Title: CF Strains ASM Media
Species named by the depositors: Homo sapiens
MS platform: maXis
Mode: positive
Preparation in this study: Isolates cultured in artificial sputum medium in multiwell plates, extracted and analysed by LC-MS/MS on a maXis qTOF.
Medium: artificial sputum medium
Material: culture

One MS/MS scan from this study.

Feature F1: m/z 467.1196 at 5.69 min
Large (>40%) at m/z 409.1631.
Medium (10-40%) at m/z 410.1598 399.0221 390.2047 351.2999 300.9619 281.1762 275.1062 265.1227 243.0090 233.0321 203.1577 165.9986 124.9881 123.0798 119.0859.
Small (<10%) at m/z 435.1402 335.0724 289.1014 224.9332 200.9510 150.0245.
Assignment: By mass alone: 119.0859 C9H11+.
